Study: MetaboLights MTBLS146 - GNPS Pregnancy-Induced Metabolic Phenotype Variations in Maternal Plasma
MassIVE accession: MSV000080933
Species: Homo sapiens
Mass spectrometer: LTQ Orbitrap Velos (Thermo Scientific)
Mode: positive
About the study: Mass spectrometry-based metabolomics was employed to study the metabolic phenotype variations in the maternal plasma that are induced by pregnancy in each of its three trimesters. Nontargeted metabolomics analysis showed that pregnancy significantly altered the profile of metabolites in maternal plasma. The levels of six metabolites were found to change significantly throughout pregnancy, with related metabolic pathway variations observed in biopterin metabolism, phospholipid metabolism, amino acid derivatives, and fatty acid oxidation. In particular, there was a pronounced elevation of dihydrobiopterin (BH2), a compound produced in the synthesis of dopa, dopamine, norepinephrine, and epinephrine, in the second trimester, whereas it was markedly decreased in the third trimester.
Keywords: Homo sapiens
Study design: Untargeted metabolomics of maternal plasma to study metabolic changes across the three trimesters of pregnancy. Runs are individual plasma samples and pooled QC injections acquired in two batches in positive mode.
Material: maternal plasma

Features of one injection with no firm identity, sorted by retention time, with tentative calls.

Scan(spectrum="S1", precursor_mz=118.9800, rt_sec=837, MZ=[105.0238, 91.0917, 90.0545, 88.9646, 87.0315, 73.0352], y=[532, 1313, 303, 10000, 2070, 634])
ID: Reads as inorganic or metal-containing ion. A better scan would help confirm this. Estimated probability 0.78.

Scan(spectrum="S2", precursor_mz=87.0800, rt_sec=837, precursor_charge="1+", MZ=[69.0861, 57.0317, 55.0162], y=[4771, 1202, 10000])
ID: Ion formula probably C5H11O+. A better scan would help confirm this. Some main peaks are unassigned, so the spectrum may be mixed.

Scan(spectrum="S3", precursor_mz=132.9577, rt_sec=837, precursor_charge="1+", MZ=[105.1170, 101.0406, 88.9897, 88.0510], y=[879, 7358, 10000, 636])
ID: Reads as inorganic or metal-containing ion. A better scan would help confirm this. Estimated probability 0.69.
